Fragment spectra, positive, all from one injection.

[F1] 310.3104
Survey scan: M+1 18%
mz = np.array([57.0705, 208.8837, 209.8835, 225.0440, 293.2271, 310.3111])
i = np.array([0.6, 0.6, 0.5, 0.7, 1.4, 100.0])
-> Tentative composition C20H40NO+. Eluted at 16.3 min. Energy setting: 32.

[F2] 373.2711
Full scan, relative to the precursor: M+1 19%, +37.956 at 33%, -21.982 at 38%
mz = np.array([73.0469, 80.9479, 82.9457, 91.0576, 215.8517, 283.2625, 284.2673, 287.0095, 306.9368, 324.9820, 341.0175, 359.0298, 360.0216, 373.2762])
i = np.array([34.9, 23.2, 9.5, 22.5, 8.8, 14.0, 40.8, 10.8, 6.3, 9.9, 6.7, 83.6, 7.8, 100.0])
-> Likely siloxane background ion. Estimated probability 0.95. Eluted at 16.2 min. Energy setting: 32.

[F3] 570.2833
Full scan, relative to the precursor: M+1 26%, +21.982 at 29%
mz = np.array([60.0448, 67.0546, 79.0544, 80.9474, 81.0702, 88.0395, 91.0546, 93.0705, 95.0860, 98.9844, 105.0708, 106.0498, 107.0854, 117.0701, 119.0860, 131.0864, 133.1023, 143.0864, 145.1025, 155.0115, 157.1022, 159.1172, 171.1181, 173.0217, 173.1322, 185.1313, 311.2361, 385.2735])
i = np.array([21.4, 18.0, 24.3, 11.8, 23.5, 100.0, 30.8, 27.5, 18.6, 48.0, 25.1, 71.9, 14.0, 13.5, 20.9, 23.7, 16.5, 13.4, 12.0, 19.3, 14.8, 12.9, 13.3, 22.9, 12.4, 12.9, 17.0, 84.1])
annotation = ["C2H6NO+", "C5H7+", "C6H7+", "", "C6H9+", "C3H6NO2+", "C7H7+", "C7H9+", "C7H11+", "H4O4P+", "C8H9+", "C3H8NO3+", "C8H11+", "C9H9+", "C9H11+", "C10H11+", "C10H13+", "C11H11+", "", "", "C12H13+", "C12H15+", "", "C3H10O6P+", "C13H17+", "", "C22H31O+", "C25H37O3+"]
-> A weak lead: LPS 22:6, C28H44NO9P, [M+H]+. Estimated probability 0.58. Eluted at 16.2 min. Energy setting: 32.

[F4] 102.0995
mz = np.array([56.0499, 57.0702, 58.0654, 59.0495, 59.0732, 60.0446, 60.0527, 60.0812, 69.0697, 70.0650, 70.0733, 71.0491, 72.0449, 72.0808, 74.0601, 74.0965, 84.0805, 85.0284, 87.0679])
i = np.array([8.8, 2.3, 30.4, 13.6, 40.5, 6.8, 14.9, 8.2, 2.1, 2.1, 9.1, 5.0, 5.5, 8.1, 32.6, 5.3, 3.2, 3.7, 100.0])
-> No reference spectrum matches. No formula scored well. The spectrum may be mixed. Eluted at 16.2 min. Energy setting: 32.

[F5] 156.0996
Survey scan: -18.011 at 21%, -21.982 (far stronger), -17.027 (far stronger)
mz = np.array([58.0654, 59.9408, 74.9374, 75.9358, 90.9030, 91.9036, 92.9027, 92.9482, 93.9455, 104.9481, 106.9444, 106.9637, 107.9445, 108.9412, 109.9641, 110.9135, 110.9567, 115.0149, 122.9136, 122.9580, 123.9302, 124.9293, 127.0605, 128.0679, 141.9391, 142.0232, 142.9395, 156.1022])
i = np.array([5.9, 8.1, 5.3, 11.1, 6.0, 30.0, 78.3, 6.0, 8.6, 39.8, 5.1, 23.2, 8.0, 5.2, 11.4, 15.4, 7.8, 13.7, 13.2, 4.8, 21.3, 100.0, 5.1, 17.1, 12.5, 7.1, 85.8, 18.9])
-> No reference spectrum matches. No formula scored well. Mass differences fit C2H4 to 128.0679. Small ions: 58.0654 C3H8N+. Eluted at 16.2 min. Energy setting: 32.

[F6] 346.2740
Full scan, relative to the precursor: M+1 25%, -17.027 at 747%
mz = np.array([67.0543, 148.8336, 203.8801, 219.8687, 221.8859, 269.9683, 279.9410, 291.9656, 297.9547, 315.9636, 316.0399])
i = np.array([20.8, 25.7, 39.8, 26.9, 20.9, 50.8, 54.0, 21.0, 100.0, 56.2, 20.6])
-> Tentative composition C22H36NO2+. A better scan would help confirm this. Some main peaks are unassigned, so the spectrum may be mixed. Eluted at 16.3 min. Energy setting: 32.

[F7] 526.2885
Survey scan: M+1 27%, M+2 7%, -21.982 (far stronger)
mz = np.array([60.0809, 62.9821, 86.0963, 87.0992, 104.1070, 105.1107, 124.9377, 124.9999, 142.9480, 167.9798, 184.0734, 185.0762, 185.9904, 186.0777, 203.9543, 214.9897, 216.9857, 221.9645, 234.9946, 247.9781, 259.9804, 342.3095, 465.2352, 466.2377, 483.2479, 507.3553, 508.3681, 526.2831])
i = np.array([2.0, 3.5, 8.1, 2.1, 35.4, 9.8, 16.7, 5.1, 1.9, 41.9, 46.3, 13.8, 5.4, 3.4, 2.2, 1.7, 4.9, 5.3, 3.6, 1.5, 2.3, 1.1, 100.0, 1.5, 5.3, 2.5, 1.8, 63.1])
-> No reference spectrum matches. No formula scored well. Small ions: 104.1070 C5H14NO+, 86.0963 C5H12N+. Eluted at 16.3 min. Energy setting: 32.

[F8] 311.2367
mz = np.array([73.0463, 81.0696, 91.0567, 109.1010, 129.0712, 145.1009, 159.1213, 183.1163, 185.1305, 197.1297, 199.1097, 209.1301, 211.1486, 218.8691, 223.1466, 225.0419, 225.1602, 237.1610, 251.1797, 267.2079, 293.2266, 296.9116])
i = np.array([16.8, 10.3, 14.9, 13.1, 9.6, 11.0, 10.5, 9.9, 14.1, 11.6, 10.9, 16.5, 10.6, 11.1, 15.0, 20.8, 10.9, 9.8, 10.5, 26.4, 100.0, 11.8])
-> The ion is C22H31O+. A better scan would help confirm this. The spectrum may be mixed. Eluted at 16.3 min. Energy setting: 32.

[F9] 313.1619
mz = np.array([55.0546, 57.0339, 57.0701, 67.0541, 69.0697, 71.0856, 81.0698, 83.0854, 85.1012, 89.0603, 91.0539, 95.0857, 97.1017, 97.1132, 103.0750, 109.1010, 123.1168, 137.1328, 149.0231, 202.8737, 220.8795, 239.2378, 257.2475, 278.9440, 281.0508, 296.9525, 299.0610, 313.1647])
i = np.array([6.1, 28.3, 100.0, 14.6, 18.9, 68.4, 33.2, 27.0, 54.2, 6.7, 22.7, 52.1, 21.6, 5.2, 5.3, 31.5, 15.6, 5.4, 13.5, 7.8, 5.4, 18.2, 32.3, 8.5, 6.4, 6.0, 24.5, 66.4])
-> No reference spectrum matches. No formula scored well. Small ions: 137.1328 C10H17+, 123.1168 C9H15+, 109.1010 C8H13+, 97.1017 C7H13+, 95.0857 C7H11+, 91.0539 C7H7+, 89.0603 C4H9O2+, 85.1012 C6H13+, 83.0854 C6H11+, 81.0698 C6H9+, 71.0856 C5H11+, 69.0697 C5H9+, 67.0541 C5H7+, 57.0701 C4H9+, 57.0339 C3H5O+, 55.0546 C4H7+. The spectrum may be mixed. Eluted at 16.2 min. Energy setting: 32.

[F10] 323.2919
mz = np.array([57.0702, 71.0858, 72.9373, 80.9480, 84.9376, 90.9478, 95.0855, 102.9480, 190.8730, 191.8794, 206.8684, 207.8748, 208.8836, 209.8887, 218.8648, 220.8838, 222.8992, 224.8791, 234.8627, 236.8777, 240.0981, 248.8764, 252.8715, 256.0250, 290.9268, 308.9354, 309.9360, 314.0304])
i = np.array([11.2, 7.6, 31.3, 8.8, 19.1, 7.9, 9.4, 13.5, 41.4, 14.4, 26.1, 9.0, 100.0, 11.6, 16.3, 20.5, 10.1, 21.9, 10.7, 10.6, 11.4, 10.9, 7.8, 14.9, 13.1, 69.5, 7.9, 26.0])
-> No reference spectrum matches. No formula scored well. Small ions: 95.0855 C7H11+, 71.0858 C5H11+, 57.0702 C4H9+. The spectrum may be mixed. Eluted at 16.2 min. Energy setting: 32.

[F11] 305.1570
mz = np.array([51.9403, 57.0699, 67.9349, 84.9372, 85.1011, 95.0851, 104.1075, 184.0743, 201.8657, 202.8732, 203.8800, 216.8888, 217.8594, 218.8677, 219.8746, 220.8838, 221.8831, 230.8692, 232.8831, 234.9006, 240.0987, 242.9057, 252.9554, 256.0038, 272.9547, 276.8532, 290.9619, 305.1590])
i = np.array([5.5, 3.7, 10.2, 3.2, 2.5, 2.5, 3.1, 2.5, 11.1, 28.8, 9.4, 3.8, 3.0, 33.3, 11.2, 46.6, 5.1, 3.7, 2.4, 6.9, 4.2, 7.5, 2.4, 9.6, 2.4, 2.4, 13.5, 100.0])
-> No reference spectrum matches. No formula scored well. Small ions: 104.1075 C5H14NO+, 95.0851 C7H11+, 85.1011 C6H13+, 57.0699 C4H9+. The spectrum may be mixed. Eluted at 16.2 min. Energy setting: 32.

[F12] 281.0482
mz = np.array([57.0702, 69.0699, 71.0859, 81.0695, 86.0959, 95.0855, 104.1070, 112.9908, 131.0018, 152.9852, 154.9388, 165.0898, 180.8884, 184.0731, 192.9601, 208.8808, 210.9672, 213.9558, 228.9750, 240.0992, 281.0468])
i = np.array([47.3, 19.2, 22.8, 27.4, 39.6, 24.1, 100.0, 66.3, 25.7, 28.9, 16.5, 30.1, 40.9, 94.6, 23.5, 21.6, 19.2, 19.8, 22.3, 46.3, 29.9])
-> Likely inorganic or metal-containing ion. A better scan would help confirm this. Estimated probability 0.78. The spectrum may be mixed. Eluted at 16.3 min. Energy setting: 32.

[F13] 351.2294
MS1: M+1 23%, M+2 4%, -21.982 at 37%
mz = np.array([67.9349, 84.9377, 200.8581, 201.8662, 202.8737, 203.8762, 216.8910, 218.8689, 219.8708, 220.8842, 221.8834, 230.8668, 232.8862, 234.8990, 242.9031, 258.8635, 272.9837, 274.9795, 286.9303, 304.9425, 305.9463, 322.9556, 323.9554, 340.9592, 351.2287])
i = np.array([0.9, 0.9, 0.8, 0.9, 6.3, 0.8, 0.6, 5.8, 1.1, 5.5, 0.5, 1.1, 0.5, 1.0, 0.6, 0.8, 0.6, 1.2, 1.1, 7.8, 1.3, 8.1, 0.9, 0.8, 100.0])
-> The ion is C22H32NaO2+. Another ion of the same compound would help confirm this. Eluted at 16.3 min. Energy setting: 32.

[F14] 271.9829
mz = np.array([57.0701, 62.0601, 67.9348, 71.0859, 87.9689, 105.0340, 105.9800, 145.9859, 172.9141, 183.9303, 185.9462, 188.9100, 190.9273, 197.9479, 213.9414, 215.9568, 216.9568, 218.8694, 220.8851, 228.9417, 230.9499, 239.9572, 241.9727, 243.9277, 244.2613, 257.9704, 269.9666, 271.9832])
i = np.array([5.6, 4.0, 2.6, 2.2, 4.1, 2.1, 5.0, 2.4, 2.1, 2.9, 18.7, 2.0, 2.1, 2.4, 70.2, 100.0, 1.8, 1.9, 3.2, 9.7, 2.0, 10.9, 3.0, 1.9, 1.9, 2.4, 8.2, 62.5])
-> Likely inorganic or metal-containing ion. Estimated probability 0.80. Eluted at 16.3 min. Energy setting: 32.

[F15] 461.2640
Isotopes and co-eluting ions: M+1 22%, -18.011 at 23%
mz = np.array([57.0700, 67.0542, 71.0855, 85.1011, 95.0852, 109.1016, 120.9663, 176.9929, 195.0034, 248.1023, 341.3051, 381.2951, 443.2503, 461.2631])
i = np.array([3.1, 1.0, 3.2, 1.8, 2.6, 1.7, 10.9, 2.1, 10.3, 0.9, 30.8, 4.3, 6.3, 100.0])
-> The ion is C21H43NaO7P+. Eluted at 16.3 min. Energy setting: 32.

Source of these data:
Sample origin: Homo sapiens
Instrument: Thermo Q Exactive HF-X Orbitrap
Material: seminal plasma
Clinical group: normal semen quality
Birth outcome: Not-live birth
Sample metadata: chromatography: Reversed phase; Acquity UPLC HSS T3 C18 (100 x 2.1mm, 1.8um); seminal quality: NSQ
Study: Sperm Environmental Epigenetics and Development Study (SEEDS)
